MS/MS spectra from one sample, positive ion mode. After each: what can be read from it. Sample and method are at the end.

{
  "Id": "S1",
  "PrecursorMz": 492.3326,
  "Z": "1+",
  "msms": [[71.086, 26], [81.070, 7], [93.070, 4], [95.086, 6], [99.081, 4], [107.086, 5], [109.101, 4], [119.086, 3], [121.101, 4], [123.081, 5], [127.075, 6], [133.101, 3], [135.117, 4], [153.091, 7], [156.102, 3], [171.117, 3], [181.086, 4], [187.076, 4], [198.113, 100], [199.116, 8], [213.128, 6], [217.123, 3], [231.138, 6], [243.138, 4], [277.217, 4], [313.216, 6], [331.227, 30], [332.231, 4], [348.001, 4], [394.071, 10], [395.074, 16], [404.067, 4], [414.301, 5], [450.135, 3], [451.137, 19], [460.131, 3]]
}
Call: Peaks explained: 331.227 C21H31O3+, 198.113 C10H16NO3+, 81.070 C6H9+, 71.086 C5H11+. Best ion formula, uncertain: C28H46NO6+. Retention 342 s.

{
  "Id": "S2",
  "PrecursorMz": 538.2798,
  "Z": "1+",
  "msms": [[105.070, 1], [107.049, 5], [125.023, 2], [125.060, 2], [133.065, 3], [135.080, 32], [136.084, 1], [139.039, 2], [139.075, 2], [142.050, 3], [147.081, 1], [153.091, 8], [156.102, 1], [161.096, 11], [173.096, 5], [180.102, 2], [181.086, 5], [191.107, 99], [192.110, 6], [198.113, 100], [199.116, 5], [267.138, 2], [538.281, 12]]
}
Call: Formula candidates: C31H40NO7+, score 0.80. If C31H40NO7+: fragment formulas: 198.113 C10H16NO3+, 191.107 C12H15O2+, 173.096 C12H13O+, 161.096 C11H13O+, 153.091 C9H13O2+, 135.080 C9H11O+. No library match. Retention 339 s.

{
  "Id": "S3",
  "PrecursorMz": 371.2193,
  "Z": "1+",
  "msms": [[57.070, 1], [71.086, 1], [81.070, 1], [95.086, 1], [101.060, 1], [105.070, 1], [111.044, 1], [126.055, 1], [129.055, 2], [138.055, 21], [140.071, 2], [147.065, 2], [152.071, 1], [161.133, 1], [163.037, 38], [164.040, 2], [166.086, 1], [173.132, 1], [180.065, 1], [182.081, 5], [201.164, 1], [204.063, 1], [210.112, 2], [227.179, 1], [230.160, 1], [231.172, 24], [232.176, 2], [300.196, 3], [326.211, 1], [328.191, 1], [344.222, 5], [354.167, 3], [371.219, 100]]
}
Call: Ion C21H32NaO4+, likely [M+Na]+ of C21H32O4; structure open. This scan alone may not settle the call. Retention 330 s.

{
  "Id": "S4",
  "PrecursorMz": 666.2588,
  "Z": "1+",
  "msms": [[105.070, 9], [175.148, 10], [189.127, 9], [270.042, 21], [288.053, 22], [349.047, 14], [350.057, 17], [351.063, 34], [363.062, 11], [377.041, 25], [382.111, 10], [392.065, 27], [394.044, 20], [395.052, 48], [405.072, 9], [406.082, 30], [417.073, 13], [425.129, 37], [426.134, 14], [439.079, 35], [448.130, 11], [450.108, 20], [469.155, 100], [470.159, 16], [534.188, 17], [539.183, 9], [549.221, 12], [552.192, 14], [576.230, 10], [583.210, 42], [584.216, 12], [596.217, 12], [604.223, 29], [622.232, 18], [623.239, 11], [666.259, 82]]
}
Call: Small ions: 105.070 C8H9+. Formula: undetermined. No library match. Retention 329 s.

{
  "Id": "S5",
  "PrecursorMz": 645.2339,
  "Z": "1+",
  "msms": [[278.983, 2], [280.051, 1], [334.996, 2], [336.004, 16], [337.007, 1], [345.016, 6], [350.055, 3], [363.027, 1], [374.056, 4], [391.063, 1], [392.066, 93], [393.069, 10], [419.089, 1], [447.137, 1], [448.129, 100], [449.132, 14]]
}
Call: Best ion formula, uncertain: C33H39O13+. What was isolated is the M+2 isotope of that ion. Retention 332 s.

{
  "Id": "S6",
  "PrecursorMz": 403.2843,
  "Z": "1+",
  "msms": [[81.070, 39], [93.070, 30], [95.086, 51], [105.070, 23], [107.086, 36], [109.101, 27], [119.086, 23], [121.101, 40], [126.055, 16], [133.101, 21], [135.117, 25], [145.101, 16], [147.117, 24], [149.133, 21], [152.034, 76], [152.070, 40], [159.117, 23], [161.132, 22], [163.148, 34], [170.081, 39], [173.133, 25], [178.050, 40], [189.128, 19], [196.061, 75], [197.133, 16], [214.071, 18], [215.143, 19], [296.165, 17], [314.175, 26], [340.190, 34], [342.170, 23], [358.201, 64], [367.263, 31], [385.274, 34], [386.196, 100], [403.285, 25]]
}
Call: Neutral losses: H2O to 385.274, 2 H2O to 367.263. Peaks explained: 121.101 C9H13+, 95.086 C7H11+. Composition C25H39O4+; not identified further. Retention 334 s.

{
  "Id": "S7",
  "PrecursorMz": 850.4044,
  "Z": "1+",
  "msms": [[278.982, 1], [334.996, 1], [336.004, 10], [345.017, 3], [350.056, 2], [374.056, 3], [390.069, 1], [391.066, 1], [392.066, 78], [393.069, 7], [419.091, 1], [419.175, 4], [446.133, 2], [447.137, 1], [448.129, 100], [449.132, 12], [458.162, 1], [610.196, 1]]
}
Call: Best ion formula, uncertain: C46H60NO14+. Another ion of the same compound would help confirm this. Retention 334 s.

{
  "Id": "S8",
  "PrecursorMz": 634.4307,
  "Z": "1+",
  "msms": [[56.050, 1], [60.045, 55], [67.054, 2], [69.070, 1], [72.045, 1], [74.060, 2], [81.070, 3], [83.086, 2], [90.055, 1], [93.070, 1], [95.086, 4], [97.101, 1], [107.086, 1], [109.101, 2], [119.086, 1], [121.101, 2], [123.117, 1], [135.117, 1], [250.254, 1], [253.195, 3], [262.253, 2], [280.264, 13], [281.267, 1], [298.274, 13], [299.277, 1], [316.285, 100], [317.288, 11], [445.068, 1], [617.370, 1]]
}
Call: Formula candidates: C36H60NO8+, score 0.75. If C36H60NO8+: fragment formulas: 316.285 C18H38NO3+, 60.045 C2H6NO+. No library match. Retention 338 s.

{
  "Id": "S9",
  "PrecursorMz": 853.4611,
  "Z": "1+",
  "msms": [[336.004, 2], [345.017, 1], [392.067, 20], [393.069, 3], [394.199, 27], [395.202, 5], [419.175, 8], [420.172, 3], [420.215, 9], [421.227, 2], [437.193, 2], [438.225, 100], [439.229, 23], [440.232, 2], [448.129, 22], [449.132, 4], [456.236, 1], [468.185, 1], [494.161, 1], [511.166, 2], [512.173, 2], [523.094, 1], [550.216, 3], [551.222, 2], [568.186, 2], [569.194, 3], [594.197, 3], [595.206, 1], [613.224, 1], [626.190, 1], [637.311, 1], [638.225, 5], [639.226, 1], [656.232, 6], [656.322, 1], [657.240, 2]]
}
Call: Best ion formula, uncertain: C48H66N2NaO10+. Another ion of the same compound would help confirm this. Retention 330 s.

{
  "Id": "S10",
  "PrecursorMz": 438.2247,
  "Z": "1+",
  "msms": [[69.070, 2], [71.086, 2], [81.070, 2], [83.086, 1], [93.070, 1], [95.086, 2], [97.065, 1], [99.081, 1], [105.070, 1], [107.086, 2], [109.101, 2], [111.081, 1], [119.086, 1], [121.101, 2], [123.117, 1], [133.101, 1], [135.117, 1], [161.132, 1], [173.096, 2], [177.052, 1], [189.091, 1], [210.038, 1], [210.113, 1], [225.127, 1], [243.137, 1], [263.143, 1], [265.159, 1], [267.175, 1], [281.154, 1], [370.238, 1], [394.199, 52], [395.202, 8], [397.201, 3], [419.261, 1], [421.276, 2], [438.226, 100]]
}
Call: Assigned ions: 397.201 C24H29O5+, 394.199 C22H29NNaO4+, 173.096 C12H13O+, 71.086 C5H11+, 69.070 C5H9+. Ion C24H33NNaO5+, likely [M+Na]+ of C24H33NO5; structure open. Retention 333 s.

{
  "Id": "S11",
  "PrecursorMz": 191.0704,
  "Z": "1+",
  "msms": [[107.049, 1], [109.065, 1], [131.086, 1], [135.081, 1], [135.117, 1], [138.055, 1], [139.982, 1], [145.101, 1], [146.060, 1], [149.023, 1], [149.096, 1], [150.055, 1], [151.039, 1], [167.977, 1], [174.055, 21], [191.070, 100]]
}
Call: Reads as calcium adduct ion (CaC5H15N2O3+). Retention 337 s.

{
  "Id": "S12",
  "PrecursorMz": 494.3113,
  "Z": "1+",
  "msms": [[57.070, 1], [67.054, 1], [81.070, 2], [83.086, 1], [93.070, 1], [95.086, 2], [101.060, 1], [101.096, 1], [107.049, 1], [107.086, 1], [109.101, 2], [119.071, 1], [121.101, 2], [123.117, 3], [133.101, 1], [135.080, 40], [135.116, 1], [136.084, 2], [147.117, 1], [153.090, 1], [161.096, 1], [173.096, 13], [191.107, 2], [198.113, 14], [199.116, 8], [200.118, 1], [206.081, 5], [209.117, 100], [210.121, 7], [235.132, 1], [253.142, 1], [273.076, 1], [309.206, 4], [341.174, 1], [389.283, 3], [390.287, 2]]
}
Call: [M+NH4]+ of C27H40O7, probably CCCCOCCOCC(O)COc1ccc(C(C)(C)c2ccc(OCC(O)CO)cc2)cc1. Retention 340 s.
Chance of each structure for C27H40O7 [M+NH4]+: CCCCOCCOCC(O)COc1ccc(C(C)(C)c2ccc(OCC(O)CO)cc2)cc1, p=76%; none of these, p=24%

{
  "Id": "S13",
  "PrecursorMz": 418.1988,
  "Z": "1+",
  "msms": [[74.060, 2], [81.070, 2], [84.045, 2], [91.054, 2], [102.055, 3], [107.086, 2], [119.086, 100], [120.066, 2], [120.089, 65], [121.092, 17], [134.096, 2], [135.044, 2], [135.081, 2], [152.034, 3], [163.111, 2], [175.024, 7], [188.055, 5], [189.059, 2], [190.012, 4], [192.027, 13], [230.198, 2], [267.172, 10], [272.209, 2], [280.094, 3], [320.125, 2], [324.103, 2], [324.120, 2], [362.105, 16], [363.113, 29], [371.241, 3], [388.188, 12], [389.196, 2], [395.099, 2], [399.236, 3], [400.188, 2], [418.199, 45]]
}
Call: Neutral losses: CH2O to 388.188. Best ion formula, uncertain: C24H29NNaO4+. Another ion of the same compound would help confirm this. Retention 344 s.

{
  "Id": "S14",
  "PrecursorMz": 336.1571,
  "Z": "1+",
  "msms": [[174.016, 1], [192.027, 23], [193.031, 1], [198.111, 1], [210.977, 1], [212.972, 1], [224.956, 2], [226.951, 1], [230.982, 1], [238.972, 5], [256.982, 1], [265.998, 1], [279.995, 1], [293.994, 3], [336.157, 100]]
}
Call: Composition C19H23NNaO3+; not identified further. Another ion of the same compound would help confirm this. Retention 337 s.

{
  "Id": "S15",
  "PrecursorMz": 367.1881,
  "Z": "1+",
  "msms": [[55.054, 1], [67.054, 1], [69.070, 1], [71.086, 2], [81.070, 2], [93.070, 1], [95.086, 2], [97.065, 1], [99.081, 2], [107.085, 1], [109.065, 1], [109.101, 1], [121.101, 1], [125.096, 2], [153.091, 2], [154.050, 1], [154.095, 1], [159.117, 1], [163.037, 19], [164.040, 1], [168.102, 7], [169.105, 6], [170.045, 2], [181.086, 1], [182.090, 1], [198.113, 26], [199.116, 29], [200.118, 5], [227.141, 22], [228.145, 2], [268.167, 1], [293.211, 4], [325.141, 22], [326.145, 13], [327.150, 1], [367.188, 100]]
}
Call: Neutral losses: C3H6 to 325.141. Best ion formula, uncertain: C21H28NaO4+. Retention 341 s.

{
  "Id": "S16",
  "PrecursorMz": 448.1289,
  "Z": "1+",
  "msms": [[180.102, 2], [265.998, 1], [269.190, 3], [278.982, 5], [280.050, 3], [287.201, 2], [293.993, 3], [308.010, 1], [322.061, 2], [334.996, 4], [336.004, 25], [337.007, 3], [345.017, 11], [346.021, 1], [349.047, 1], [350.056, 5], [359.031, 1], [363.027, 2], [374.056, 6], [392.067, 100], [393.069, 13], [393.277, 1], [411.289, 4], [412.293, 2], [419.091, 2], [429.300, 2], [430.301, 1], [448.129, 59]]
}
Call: Reads as metal adduct ion. Retention 334 s.

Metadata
Sample origin: Alternaria
Instrument: Q Exactive
Extract: ethyl acetate
Method: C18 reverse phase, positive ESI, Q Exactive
Material: fungal culture extract
Time: 3 weeks
Study: Chemical and Genetic Fungal Diversity
Tags: LCMS, ALTERNARIA
Accession: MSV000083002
